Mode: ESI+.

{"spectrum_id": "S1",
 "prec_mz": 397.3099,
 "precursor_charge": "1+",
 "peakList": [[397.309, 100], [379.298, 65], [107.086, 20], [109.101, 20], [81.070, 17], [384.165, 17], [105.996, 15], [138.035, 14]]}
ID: Best ion formula, uncertain: C27H41O2+. Retention 4.0 min.

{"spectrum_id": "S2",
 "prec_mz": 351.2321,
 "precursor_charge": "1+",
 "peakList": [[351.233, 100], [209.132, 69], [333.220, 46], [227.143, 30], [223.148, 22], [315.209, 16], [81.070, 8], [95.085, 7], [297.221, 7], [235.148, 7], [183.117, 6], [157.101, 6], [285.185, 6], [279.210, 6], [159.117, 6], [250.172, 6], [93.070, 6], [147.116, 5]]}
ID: Best ion formula, uncertain: C24H31O2+. (p = 0.73). Retention 4.0 min.
Assigned peaks: 81.070 C6H9+ | 93.070 C7H9+ | 95.085 C7H11+ | 147.116 C11H15+ | 157.101 C12H13+ | 159.117 C12H15+ | 183.117 C14H15+ | 209.132 C16H17+ | 223.148 C17H19+ | 227.143 C16H19O+ | 235.148 C18H19+ | 279.210 C21H27+ (C3H4O2 lost) | 285.185 C19H25O2+ (C5H6 lost) | 297.221 C21H29O+ (C3H2O lost) | 351.233 C24H31O2+ (precursor)
Ranked candidates for C24H34O4 [M+H-2H2O]+: 14% 12alpha-hydroxy-3-oxochola-4,6-dien-24-oate, CC(CCC(=O)O)C1CCC2C3C=CC4=CC(=O)CCC4(C)C3CC(O)C12C | 86% not listed

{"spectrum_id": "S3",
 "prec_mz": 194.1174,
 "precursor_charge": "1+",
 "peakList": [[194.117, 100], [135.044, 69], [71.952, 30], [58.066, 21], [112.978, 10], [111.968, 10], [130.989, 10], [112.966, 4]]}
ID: Likely formula C11H16NO2 ([M]+, ion C11H16NO2+). (p = 0.81). Retention 4.1 min.
Assigned peaks: 58.066 C3H8N+ | 135.044 C8H7O2+ (C3H9N lost) | 194.117 C11H16NO2+ (precursor)
Ranked candidates for C11H16NO2 [M]+: 48% (4-carboxyphenyl)methyl-trimethylazanium, C[N+](C)(C)Cc1ccc(C(=O)O)cc1 | 3% (3-carboxyphenyl)methyl-trimethylazanium, C[N+](C)(C)Cc1cccc(C(=O)O)c1 | 49% not listed

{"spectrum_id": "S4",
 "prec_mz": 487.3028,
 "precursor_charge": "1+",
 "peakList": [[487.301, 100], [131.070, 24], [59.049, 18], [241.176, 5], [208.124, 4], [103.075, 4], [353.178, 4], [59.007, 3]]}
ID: Best ion formula, uncertain: C27H44NaO6+. This scan alone may not settle the call. (p = 0.88). Retention 4.1 min.
Assigned peaks: 59.049 C3H7O+ | 103.075 C5H11O2+ | 131.070 C6H11O3+ | 208.124 C16H16+• | 241.176 C12H26NaO3+ | 487.301 C27H44NaO6+ (precursor)
Ranked candidates for C27H44O6 [M+Na]+: 26% Ecdysone, CC(C(O)CCC(C)(C)O)C1CCC2(O)C3=CC(=O)C4CC(O)C(O)CC4(C)C3CCC12C | 7% Ponasterone A, CC(C)CCC(O)C(C)(O)C1CCC2(O)C3=CC(=O)C4CC(O)C(O)CC4(C)C3CCC12C | 67% not listed

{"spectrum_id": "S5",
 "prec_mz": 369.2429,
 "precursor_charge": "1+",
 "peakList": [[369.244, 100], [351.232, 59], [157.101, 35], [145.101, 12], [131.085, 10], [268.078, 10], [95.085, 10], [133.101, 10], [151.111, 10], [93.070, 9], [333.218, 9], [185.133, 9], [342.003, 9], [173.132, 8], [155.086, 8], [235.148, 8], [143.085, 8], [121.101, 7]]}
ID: Best ion formula, uncertain: C24H33O3+. (p = 0.77). Retention 4.1 min.
Assigned peaks: 93.070 C7H9+ | 95.085 C7H11+ | 121.101 C9H13+ | 131.085 C10H11+ | 133.101 C10H13+ | 143.085 C11H11+ | 145.101 C11H13+ | 151.111 C10H15O+ | 155.086 C12H11+ | 157.101 C12H13+ | 173.132 C13H17+ | 185.133 C14H17+ | 235.148 C18H19+ | 351.232 C24H31O2+ (H2O lost) | 369.244 C24H33O3+ (precursor)

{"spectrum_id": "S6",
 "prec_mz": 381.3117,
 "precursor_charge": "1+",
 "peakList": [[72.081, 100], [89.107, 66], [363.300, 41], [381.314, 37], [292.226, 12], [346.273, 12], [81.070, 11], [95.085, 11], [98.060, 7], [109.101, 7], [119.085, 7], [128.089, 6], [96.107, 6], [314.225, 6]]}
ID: Likely formula C22H40N2O3 ([M+H]+, ion C22H41N2O3+). (p = 0.80). Retention 4.2 min.
Assigned peaks: 72.081 C4H10N+ | 81.070 C6H9+ | 89.107 C4H13N2+ | 95.085 C7H11+ | 98.060 C5H8NO+ | 109.101 C8H13+ | 119.085 C9H11+ | 292.226 C18H30NO2+ (C4H11NO lost) | 346.273 C22H36NO2+ (H2O + NH3 lost) | 363.300 C22H39N2O2+ (H2O lost) | 381.314 C22H41N2O3+ (precursor)
Ranked candidates for C22H40N2O3 [M+H]+: 11% CCCCCC(O)C=CC1CCC(=O)C1CCCCC(=O)NCCCCN (in silico) | 89% not listed

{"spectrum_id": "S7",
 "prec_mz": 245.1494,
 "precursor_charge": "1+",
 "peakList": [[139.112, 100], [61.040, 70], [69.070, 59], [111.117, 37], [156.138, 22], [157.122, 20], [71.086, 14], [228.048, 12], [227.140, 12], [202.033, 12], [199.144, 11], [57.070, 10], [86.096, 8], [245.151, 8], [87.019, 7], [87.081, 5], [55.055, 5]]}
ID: [M+H]+ of C11H20N2O4; best candidate, uncertain: 2-(carbamoylcarbamoyl)-2-ethyl-3-methylhexanoic acid, CCCC(C)C(CC)(C(=O)O)C(=O)NC(N)=O. Class: Carboxylic acids and derivatives. (p = 0.67). Retention 4.2 min.
Assigned peaks: 55.055 C4H7+ | 57.070 C4H9+ | 69.070 C5H9+ | 71.086 C5H11+ | 86.096 C5H12N+ | 87.019 C2H3N2O2+ | 87.081 C5H11O+ | 111.117 C8H15+ | 139.112 C9H15O+ | 156.138 C9H18NO+ (C2H3NO3 lost) | 157.122 C9H17O2+ (C2H4N2O2 lost) | 199.144 C10H19N2O2+ (CH2O2 lost) | 227.140 C11H19N2O3+ (H2O lost) | 245.151 C11H21N2O4+ (precursor)
Ranked candidates for C11H20N2O4 [M+H]+: 67% 2-(carbamoylcarbamoyl)-2-ethyl-3-methylhexanoic acid, CCCC(C)C(CC)(C(=O)O)C(=O)NC(N)=O | 33% not listed

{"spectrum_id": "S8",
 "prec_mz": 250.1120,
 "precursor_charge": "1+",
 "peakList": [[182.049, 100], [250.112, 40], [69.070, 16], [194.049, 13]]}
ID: [M+H]+ of C11H15N5S; best candidate, uncertain: N-(3-methylbut-2-enyl)-2-methylsulfanyl-7H-purin-6-amine, CSc1nc(NCC=C(C)C)c2[nH]cnc2n1. (p = 0.62). Retention 4.2 min.
Assigned peaks: 69.070 C5H9+ | 182.049 C6H8N5S+ (C5H8 lost) | 194.049 C7H8N5S+ (C4H8 lost) | 250.112 C11H16N5S+ (precursor)
Ranked candidates for C11H15N5S [M+H]+: 62% N-(3-methylbut-2-enyl)-2-methylsulfanyl-7H-purin-6-amine, CSc1nc(NCC=C(C)C)c2[nH]cnc2n1 | 38% not listed

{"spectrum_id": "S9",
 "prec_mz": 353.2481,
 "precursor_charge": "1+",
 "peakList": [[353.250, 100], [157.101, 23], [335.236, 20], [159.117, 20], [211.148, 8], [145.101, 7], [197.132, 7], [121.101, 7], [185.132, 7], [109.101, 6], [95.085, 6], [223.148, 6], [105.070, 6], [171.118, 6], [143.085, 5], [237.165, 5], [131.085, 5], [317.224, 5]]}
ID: Tentative formulas, best first: C24H33O2+ 0.76. Under C24H33O2+: fragments: 335.236 C24H31O+, 223.148 C17H19+, 211.148 C16H19+, 197.132 C15H17+, 185.132 C14H17+, 171.118 C13H15+, 159.117 C12H15+, 157.101 C12H13+, 145.101 C11H13+, 143.085 C11H11+, 131.085 C10H11+, 121.101 C9H13+, 109.101 C8H13+, 105.070 C8H9+, 95.085 C7H11+. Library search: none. Retention 4.2 min.

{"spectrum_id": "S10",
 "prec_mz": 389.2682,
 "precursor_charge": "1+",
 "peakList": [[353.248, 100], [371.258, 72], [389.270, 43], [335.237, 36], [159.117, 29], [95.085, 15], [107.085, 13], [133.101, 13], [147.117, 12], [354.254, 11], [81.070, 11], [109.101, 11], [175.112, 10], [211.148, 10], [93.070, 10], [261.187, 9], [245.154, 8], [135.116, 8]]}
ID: Likely CC(CCC(=O)O)C1CCC2C3C(O)C(O)C4CC(O)CCC4(C)C3CC(O)C12C or a close isomer (C24H40O6, [M+H-2H2O]+). (p = 0.81). Retention 4.3 min.
Assigned peaks: 81.070 C6H9+ | 93.070 C7H9+ | 95.085 C7H11+ | 107.085 C8H11+ | 109.101 C8H13+ | 133.101 C10H13+ | 135.116 C10H15+ | 147.117 C11H15+ | 159.117 C12H15+ | 175.112 C12H15O+ | 211.148 C16H19+ | 245.154 C16H21O2+ | 335.237 C24H31O+ (3 H2O lost) | 353.248 C24H33O2+ (2 H2O lost) | 371.258 C24H35O3+ (H2O lost) | 389.270 C24H37O4+ (precursor)
Ranked candidates: 11% 3beta,7alpha,12alpha-Trihydroxychol-5-en-24-oic Acid, CC(CCC(=O)O)C1CCC2C3C(O)C=C4CC(O)CCC4(C)C3CC(O)C12C as [M+H-H2O]+ | 5% CC(CCC(=O)O)C1CCC2C3C(O)C(O)C4CC(O)CCC4(C)C3CC(O)C12C as [M+H-2H2O]+ | 4% CC(CCC(=O)O)C1CCC2C3C(=O)C(O)C4CC(O)CCC4(C)C3CCC12C as [M+H-H2O]+ | 80% not listed

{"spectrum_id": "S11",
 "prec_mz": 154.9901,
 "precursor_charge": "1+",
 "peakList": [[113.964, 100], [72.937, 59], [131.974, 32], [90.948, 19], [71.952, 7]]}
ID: Reads as inorganic or metal-containing ion. (p = 0.80). Retention 4.3 min.

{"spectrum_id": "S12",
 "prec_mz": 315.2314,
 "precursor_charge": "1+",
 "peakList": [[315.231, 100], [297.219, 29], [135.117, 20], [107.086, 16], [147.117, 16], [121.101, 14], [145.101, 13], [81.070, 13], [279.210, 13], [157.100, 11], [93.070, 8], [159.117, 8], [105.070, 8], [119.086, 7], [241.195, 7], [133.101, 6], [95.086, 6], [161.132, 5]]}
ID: Ion formula C21H31O2+; adduct and structure open. (p = 1.00). Retention 4.3 min.
Assigned peaks: 81.070 C6H9+ | 93.070 C7H9+ | 95.086 C7H11+ | 105.070 C8H9+ | 107.086 C8H11+ | 119.086 C9H11+ | 121.101 C9H13+ | 133.101 C10H13+ | 135.117 C10H15+ | 145.101 C11H13+ | 147.117 C11H15+ | 157.100 C12H13+ | 159.117 C12H15+ | 161.132 C12H17+ | 241.195 C18H25+ (C3H6O2 lost) | 279.210 C21H27+ (2 H2O lost) | 315.231 C21H31O2+ (precursor)
Ranked candidates: 30% Alfaxalone, CC(=O)C1CCC2C3CCC4CC(O)CCC4(C)C3C(=O)CC12C as [M+H-H2O]+ | 11% 16-Dehydropregnenolone, CC(=O)C1=CCC2C3CC=C4CC(O)CCC4(C)C3CCC12C as [M+H]+ | 10% 21-Hydroxypregnenolone, CC12CCC(O)CC1=CCC1C2CCC2(C)C(C(=O)CO)CCC12 as [M+H-H2O]+ | 6% CC12CC(=O)C3C(CCC4CC(O)CCC43C)C1CCC2=CCO as [M+H-H2O]+ | 6% 3alpha,20alpha,21-Trihydroxy-5beta-pregnane-11-one, CC12CC(=O)C3C(CCC4CC(O)CCC43C)C1CCC2C(O)CO as [M+H-2H2O]+ | 37% not listed

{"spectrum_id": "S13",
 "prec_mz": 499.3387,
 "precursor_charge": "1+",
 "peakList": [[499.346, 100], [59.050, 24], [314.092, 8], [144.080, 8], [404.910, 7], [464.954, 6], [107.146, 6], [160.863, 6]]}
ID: By mass alone: 144.080 C10H10N+, 59.050 C3H7O+. No confident formula. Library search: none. Retention 4.4 min.

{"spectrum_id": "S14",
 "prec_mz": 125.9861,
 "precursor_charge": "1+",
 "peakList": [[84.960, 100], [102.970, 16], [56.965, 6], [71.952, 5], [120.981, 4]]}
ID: Probably not a sample metabolite as such: calcium adduct ion, CaC3H4NO2+. (p = 0.65). Retention 4.4 min.

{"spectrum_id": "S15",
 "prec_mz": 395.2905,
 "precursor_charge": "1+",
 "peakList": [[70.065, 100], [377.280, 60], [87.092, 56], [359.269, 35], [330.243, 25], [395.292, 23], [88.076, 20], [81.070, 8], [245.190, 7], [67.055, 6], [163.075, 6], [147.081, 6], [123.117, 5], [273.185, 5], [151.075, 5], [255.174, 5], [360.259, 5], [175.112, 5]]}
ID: Likely formula C22H38N2O4 ([M+H]+, ion C22H39N2O4+). (p = 0.84). Retention 4.5 min.
Assigned peaks: 67.055 C5H7+ | 70.065 C4H8N+ | 81.070 C6H9+ | 87.092 C4H11N2+ | 88.076 C4H10NO+ | 123.117 C9H15+ | 147.081 C10H11O+ | 151.075 C9H11O2+ | 163.075 C10H11O2+ | 175.112 C12H15O+ | 245.190 C17H25O+ | 330.243 C21H32NO2+ (CH7NO2 lost) | 359.269 C22H35N2O2+ (2 H2O lost) | 377.280 C22H37N2O3+ (H2O lost) | 395.292 C22H39N2O4+ (precursor)

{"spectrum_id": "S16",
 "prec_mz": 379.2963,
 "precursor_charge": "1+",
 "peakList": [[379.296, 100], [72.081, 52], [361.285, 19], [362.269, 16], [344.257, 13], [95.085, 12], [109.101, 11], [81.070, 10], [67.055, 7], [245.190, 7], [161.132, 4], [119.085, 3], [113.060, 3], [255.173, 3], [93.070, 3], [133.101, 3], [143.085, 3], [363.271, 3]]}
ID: Likely formula C22H38N2O3 ([M+H]+, ion C22H39N2O3+). (p = 0.81). Retention 4.5 min.
Assigned peaks: 67.055 C5H7+ | 72.081 C4H10N+ | 81.070 C6H9+ | 93.070 C7H9+ | 95.085 C7H11+ | 109.101 C8H13+ | 113.060 C6H9O2+ | 119.085 C9H11+ | 133.101 C10H13+ | 143.085 C11H11+ | 161.132 C12H17+ | 245.190 C17H25O+ | 361.285 C22H37N2O2+ (H2O lost) | 362.269 C22H36NO3+ (NH3 lost) | 379.296 C22H39N2O3+ (precursor)

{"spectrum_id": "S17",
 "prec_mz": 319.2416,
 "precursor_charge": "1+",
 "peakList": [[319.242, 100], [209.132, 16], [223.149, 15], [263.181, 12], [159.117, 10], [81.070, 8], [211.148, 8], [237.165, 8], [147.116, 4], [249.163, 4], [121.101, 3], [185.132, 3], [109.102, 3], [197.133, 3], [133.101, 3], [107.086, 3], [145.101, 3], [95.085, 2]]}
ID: Best ion formula, uncertain: C24H31+. (p = 0.77). Retention 4.5 min.
Assigned peaks: 81.070 C6H9+ | 95.085 C7H11+ | 107.086 C8H11+ | 109.102 C8H13+ | 121.101 C9H13+ | 133.101 C10H13+ | 145.101 C11H13+ | 147.116 C11H15+ | 159.117 C12H15+ | 185.132 C14H17+ | 197.133 C15H17+ | 209.132 C16H17+ | 211.148 C16H19+ | 223.149 C17H19+ (C7H12 lost) | 237.165 C18H21+ (C6H10 lost) | 249.163 C19H21+ (C5H10 lost) | 319.242 C24H31+ (precursor)

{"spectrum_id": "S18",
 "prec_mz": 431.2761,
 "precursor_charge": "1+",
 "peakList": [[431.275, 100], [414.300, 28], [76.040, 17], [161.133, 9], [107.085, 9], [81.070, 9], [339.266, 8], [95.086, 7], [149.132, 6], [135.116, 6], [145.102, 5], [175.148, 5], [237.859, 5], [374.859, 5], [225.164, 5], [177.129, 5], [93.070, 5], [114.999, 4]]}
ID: Ion formula C24H40NaO5+; adduct and structure open. This scan alone may not settle the call. Retention 4.5 min.

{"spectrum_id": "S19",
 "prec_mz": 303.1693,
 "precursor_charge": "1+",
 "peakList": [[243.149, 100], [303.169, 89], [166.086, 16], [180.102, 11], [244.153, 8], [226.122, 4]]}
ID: Tentatively CCC1=C(C)C(=O)NC1=Cc1[nH]c(C)c(CCC(=O)O)c1C or a related isomer (C17H22N2O3, [M+H]+). (p = 0.51). Retention 4.6 min.
Assigned peaks: 166.086 C9H12NO2+ | 180.102 C10H14NO2+ | 226.122 C15H16NO+ (C2H7NO2 lost) | 243.149 C15H19N2O+ (C2H4O2 lost) | 303.169 C17H23N2O3+ (precursor)
Ranked candidates for C17H22N2O3 [M+H]+: 29% CCC1=C(C)C(=O)NC1=Cc1[nH]c(C)c(CCC(=O)O)c1C | 5% CCC1=C(CC)C(=Cc2[nH]cc(CCC(=O)O)c2C)NC1=O | 4% CCC1=C(C)C(=O)NC1=Cc1cc(C)c(CCCC(=O)O)[nH]1 | 62% not listed

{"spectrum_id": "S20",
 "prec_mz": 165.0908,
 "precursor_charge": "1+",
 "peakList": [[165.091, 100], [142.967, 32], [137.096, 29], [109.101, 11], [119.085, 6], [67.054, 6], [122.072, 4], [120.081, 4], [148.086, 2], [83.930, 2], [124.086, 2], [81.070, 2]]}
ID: Losses from the precursor: CO to 137.096, CH2O2 to 119.085. By mass alone: 148.086 C8H10N3+, 137.096 C9H13O+, 124.086 C6H10N3+, 120.081 C8H10N+, 119.085 C9H11+, 109.101 C8H13+, 81.070 C6H9+, 67.054 C5H7+. No confident formula. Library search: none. Retention 4.6 min.

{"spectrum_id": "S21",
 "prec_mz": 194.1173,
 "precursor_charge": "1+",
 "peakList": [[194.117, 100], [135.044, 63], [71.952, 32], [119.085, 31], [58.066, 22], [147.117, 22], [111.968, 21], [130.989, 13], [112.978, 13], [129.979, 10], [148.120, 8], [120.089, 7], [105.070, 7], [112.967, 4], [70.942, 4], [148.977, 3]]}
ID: Likely formula C11H16NO2 ([M]+, ion C11H16NO2+). Retention 4.6 min.

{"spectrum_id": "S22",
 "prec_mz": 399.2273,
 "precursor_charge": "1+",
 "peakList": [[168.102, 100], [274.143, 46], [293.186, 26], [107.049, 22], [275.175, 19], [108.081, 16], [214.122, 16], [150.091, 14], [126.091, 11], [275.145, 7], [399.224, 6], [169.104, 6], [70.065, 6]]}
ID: Likely formula C23H30N2O4 ([M+H]+, ion C23H31N2O4+). (p = 0.83). Retention 4.6 min.
Assigned peaks: 70.065 C4H8N+ | 107.049 C7H7O+ | 108.081 C7H10N+ | 126.091 C7H12NO+ | 150.091 C9H12NO+ | 168.102 C9H14NO2+ | 214.122 C14H16NO+ | 274.143 C16H20NO3+ | 275.175 C16H23N2O2+ | 293.186 C16H25N2O3+ | 399.224 C23H31N2O4+ (precursor)

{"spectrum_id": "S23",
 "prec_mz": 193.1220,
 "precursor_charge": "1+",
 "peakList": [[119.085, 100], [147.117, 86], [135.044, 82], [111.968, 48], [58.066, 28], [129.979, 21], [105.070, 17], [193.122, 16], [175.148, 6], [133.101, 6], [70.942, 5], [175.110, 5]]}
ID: Likely formula C12H16O2 ([M+H]+, ion C12H17O2+). (p = 0.86). Retention 4.6 min.
Assigned peaks: 105.070 C8H9+ (C4H8O2 lost) | 119.085 C9H11+ (C3H6O2 lost) | 133.101 C10H13+ (C2H4O2 lost) | 135.044 C8H7O2+ (C4H10 lost) | 147.117 C11H15+ (CH2O2 lost) | 193.122 C12H17O2+ (precursor)

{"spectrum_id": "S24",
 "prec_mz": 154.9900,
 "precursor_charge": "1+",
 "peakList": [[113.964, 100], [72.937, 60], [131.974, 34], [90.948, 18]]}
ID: Reads as inorganic or metal-containing ion. (p = 0.80). Retention 4.7 min.

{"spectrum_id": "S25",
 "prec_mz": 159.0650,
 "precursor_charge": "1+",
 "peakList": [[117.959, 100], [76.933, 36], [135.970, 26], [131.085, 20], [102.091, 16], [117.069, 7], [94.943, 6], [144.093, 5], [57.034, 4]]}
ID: Reads as inorganic or metal-containing ion. This scan alone may not settle the call. (p = 0.78). Retention 4.7 min.

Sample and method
Organism: Rattus
Mass spectrometer: Q Exactive
Preparation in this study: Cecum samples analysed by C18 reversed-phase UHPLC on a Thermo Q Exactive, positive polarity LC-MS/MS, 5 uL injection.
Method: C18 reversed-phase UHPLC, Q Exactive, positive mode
Material: cecum
Study: SEED - Rat Cecum
